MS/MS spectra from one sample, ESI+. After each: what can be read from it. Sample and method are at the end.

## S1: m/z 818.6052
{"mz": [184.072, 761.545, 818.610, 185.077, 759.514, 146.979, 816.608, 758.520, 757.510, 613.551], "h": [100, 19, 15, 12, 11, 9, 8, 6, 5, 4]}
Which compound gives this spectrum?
C48H85NO7P+; most likely C48H84NO7P as [M+H]+. No structure assigned. Class: Glycerophospholipids. Estimated probability 0.80. tR 686 s.
Assigned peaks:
761.545 = C45H78O7P+

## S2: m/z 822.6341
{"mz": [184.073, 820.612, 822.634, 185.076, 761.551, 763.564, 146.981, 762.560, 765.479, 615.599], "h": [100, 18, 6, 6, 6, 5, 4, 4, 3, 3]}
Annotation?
Probably PC O-40:5, C48H88NO7P, as [M+H]+. A better scan would help confirm this. Estimated probability 0.82. tR 693 s.

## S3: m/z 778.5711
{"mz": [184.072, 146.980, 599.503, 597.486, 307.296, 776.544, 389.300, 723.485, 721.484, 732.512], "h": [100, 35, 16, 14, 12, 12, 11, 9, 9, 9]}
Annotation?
Best ion formula, uncertain: C45H81NO7P+. Class: Glycerophospholipids. Estimated probability 0.74. tR 695 s.
Assigned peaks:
307.296 = C21H39O+
389.300 = C25H41O3+

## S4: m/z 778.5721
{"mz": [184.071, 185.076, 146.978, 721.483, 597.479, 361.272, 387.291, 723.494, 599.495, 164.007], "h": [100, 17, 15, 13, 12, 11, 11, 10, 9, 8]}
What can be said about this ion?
Best ion formula, uncertain: C45H81NO7P+. Class: Glycerophospholipids. Estimated probability 0.75. tR 697 s.
Assigned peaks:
361.272 = C23H37O3+
387.291 = C28H37N+•
599.495 = C39H67O4+

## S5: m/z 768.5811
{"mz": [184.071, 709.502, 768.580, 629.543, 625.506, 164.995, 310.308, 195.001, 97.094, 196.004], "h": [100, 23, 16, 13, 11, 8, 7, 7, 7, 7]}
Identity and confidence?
Best ion formula, uncertain: C44H83NO7P+. A better scan would help confirm this. Estimated probability 0.57. tR 707 s.
Assigned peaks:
310.308 = C20H40NO+
629.543 = C41H73O4+
768.580 = C44H83NO7P+ precursor

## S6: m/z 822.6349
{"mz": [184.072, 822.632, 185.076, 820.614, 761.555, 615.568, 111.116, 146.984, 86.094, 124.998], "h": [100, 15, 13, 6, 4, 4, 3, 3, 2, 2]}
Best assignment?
C48H89NO7P+; most likely C48H88NO7P as [M+H]+. No structure assigned. Class: Glycerophospholipids. A better scan would help confirm this. Estimated probability 0.93. tR 709 s.

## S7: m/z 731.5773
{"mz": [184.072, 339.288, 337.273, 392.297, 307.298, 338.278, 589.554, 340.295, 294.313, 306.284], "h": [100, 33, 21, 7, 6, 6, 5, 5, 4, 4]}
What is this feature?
The ion is C41H81NO7P+. Class: Glycerophospholipids. The selected precursor is its M+1 isotope peak. Estimated probability 0.94. tR 710 s.

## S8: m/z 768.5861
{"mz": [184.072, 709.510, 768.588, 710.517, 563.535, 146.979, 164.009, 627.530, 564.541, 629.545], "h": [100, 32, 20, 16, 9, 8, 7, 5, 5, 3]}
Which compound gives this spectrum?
C44H83NO7P+; most likely C44H82NO7P as [M+H]+. No structure assigned. Class: Glycerophospholipids. A better scan would help confirm this. Estimated probability 0.76. tR 713 s.
Assigned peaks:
164.009 = C4H7NO4P+
563.535 = C37H71O3+
627.530 = C41H71O4+
709.510 = C41H74O7P+
710.517 = C41H75O7P+•
768.588 = C44H83NO7P+ precursor

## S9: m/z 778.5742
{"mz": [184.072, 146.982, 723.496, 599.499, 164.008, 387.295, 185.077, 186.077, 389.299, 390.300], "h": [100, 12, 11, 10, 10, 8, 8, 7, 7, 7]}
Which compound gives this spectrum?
Best ion formula, uncertain: C45H81NO7P+. Class: Glycerophospholipids. Estimated probability 0.74. tR 714 s.
Assigned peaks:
146.982 = C4H4O4P+
164.008 = C4H7NO4P+
389.299 = C25H41O3+
599.499 = C39H67O4+

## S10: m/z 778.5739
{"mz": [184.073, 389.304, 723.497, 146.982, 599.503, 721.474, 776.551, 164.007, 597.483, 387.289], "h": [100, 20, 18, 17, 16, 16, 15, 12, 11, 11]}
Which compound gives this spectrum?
C45H81NO7P+; most likely C45H80NO7P as [M+H]+. No structure assigned. Class: Glycerophospholipids. Estimated probability 0.74. tR 717 s.
Assigned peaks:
146.982 = C4H4O4P+
387.289 = C28H37N+•

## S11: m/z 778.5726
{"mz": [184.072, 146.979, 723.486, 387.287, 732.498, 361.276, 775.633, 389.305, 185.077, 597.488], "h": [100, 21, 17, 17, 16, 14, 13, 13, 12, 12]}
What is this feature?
Best ion formula, uncertain: C45H81NO7P+. Estimated probability 0.76. tR 718 s.
Assigned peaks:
387.287 = C25H39O3+
732.498 = C43H73O7P+•

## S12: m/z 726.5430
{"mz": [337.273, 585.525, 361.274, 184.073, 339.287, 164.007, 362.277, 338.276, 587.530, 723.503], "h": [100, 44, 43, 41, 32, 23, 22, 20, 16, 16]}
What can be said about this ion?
Best ion formula, uncertain: C41H77NO7P+. Class: Glycerophospholipids. Estimated probability 0.80. tR 719 s.
Assigned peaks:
339.287 = C21H39O3+
361.274 = C26H35N+•
362.277 = C19H41NO3P+

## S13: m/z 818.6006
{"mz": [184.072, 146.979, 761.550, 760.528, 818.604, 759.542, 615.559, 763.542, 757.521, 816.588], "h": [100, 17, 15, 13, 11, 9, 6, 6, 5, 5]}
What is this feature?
Probably PC O-40:7, C48H84NO7P, as [M+H]+. Estimated probability 0.74. tR 720 s.
Assigned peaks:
760.528 = C45H77O7P+•
818.604 = C48H85NO7P+ precursor

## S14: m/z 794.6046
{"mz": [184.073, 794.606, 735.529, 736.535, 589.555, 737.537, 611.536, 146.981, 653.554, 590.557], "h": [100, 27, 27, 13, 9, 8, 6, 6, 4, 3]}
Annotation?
A weak lead: PC O-38:5, C46H84NO7P, [M+H]+. A better scan would help confirm this. Estimated probability 0.64. tR 721 s.
Assigned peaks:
611.536 = C41H71O3+
735.529 = C43H76O7P+
737.537 = C43H78O7P+
794.606 = C46H85NO7P+ precursor

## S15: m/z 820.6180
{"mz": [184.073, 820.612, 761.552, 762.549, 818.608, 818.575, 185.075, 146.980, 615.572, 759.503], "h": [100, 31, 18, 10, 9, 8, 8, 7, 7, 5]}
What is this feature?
A weak lead: PC O-40:6, C48H86NO7P, [M+H]+. Estimated probability 0.57. tR 721 s.

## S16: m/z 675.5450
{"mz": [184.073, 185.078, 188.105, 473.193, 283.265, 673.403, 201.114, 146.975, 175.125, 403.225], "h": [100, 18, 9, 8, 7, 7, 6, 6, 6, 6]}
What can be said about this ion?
Probably SM 32:1;O2, C37H75N2O6P, as [M+H]+. Estimated probability 0.76. tR 729 s.
Assigned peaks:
188.105 = C12H14NO+

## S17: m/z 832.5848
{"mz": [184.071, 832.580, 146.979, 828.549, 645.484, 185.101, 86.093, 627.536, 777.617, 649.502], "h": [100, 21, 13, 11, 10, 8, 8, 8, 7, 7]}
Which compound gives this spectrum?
C48H83NO8P+; most likely C48H82NO8P as [M+H]+. No structure assigned. Class: Glycerophospholipids. Estimated probability 0.92. tR 733 s.

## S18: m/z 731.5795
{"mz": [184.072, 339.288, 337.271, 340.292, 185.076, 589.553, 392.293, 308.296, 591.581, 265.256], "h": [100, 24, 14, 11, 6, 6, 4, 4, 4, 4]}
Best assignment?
Best ion formula, uncertain: C41H81NO7P+. The selected precursor is its M+1 isotope peak. Estimated probability 0.72. tR 738 s.

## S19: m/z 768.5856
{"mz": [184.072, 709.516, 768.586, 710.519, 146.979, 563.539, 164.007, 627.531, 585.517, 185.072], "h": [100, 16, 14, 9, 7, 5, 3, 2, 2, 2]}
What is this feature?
Best ion formula, uncertain: C44H83NO7P+. Class: Glycerophospholipids. A better scan would help confirm this. Estimated probability 0.81. tR 745 s.

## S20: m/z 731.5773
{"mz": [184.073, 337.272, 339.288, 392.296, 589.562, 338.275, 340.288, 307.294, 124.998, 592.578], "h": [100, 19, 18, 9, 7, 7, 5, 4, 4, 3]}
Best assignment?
Best ion formula, uncertain: C41H81NO7P+. The selected precursor is its M+1 isotope peak. Estimated probability 0.83. tR 745 s.

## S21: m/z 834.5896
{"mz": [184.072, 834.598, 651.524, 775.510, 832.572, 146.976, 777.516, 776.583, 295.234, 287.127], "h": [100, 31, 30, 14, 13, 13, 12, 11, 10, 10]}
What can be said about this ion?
A weak lead: PC 40:7, C48H82NO8P, [M+H]+. The selected precursor is its M+2 isotope peak. Estimated probability 0.64. tR 745 s.

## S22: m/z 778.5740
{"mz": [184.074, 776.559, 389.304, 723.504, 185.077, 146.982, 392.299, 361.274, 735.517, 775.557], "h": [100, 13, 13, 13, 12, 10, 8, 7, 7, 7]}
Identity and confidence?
Best ion formula, uncertain: C45H81NO7P+. Class: Glycerophospholipids. Estimated probability 0.84. tR 746 s.
Assigned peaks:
146.982 = C4H4O4P+

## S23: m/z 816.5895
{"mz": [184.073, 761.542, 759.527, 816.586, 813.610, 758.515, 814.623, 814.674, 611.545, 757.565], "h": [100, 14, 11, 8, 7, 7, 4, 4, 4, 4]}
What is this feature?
A weak lead: PC O-40:7;O, C48H84NO8P, [M+H-H2O]+. Estimated probability 0.55. tR 747 s.
Assigned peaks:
759.527 = C45H76O7P+
761.542 = C45H78O7P+
816.586 = C48H83NO7P+ precursor

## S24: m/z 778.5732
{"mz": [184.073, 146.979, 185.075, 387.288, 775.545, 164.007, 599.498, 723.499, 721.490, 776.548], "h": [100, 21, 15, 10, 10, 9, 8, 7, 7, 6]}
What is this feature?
Best ion formula, uncertain: C45H81NO7P+. Class: Glycerophospholipids. Estimated probability 0.74. tR 748 s.
Assigned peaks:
599.498 = C39H67O4+

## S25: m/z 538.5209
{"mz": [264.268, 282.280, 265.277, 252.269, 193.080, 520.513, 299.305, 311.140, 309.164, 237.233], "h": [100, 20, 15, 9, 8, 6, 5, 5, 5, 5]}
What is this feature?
Probably Cer 34:1;O2, C34H67NO3, as [M+H]+. A better scan would help confirm this. Estimated probability 0.73. tR 749 s.
Assigned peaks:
264.268 = C18H34N+

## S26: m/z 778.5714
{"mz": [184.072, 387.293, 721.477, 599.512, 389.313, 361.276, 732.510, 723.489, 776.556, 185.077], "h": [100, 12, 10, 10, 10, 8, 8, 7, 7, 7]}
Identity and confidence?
C45H81NO7P+; most likely C45H80NO7P as [M+H]+. No structure assigned. Class: Glycerophospholipids. Estimated probability 0.88. tR 749 s.
Assigned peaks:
389.313 = C22H46O3P+

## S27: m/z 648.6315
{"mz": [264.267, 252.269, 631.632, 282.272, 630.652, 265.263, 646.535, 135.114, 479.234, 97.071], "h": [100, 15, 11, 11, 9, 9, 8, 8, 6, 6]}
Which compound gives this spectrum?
A weak lead: Cer 42:2;O2, C42H81NO3, [M+H]+. A better scan would help confirm this. Estimated probability 0.57. tR 749 s.
Assigned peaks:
264.267 = C18H34N+

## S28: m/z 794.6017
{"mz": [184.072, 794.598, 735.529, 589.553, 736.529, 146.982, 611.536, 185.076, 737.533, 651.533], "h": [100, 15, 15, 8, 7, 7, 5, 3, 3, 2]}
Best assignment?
A weak lead: PC O-38:5, C46H84NO7P, [M+H]+. A better scan would help confirm this. Estimated probability 0.66. tR 752 s.
Assigned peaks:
146.982 = C4H4O4P+
611.536 = C41H71O3+
735.529 = C43H76O7P+
794.598 = C46H85NO7P+ precursor

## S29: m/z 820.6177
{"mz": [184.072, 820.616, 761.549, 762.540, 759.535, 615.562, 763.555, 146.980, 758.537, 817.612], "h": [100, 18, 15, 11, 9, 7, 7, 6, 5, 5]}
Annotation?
C48H87NO7P+; most likely C48H86NO7P as [M+H]+. No structure assigned. Class: Glycerophospholipids. Estimated probability 0.74. tR 752 s.
Assigned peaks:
615.562 = C41H75O3+
758.537 = C45H77NO6P+
762.540 = C44H77NO7P+
763.555 = C45H80O7P+
820.616 = C48H87NO7P+ precursor

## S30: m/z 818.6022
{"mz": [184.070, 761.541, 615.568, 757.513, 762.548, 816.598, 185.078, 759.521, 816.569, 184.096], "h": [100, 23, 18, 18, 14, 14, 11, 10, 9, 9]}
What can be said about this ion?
Best ion formula, uncertain: C48H85NO7P+. tR 755 s.

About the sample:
Species: Homo sapiens
Acquired on: maXis
Clinical group: cystic fibrosis
Method: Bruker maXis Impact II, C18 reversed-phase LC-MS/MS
Extract: ethyl acetate and methanol
Material: sputum
Data set: Longitudinal CF Sputum Samples
Repository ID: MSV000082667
